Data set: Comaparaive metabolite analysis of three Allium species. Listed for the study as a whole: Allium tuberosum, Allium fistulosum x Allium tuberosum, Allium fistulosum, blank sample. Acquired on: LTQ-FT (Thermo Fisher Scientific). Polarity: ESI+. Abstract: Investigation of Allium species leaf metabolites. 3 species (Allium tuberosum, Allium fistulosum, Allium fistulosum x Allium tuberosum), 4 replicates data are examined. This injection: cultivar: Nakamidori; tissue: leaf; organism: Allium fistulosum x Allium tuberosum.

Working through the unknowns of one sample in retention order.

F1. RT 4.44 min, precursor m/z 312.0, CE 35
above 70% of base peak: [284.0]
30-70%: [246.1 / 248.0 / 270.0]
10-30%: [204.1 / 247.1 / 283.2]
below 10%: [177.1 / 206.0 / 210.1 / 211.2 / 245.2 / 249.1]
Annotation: Likely inorganic or metal-containing ion. This scan alone may not settle the call. (p = 0.78)

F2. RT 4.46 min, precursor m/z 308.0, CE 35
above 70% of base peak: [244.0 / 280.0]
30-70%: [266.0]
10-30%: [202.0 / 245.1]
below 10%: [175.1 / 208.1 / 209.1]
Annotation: Likely inorganic or metal-containing ion. This scan alone may not settle the call. (p = 0.78)

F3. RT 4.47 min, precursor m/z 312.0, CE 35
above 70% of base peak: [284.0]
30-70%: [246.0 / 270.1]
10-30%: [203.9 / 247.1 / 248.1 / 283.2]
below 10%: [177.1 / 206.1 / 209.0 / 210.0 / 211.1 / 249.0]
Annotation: Likely inorganic or metal-containing ion. This scan alone may not settle the call. (p = 0.78)

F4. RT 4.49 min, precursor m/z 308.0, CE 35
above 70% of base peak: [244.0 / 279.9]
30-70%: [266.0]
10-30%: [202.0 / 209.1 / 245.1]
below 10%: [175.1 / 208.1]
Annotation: Likely inorganic or metal-containing ion. This scan alone may not settle the call. (p = 0.78)

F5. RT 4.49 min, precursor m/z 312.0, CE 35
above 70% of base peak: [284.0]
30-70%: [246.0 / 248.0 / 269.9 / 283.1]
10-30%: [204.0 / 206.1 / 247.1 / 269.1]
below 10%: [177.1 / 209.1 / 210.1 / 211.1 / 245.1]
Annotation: Likely inorganic or metal-containing ion. This scan alone may not settle the call. (p = 0.78)

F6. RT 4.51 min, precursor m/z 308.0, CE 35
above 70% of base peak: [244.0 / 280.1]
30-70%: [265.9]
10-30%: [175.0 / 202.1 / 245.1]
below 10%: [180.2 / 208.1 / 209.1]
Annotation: Likely inorganic or metal-containing ion. This scan alone may not settle the call. (p = 0.78)

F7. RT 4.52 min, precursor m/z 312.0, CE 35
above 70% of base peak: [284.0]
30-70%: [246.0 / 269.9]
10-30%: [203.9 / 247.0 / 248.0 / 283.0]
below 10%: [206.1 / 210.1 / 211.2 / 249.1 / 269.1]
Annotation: Likely inorganic or metal-containing ion. This scan alone may not settle the call. (p = 0.78)

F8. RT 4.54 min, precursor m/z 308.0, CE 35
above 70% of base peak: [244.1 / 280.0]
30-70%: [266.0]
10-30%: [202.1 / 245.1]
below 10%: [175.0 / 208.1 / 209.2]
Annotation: Likely inorganic or metal-containing ion. This scan alone may not settle the call. (p = 0.78)
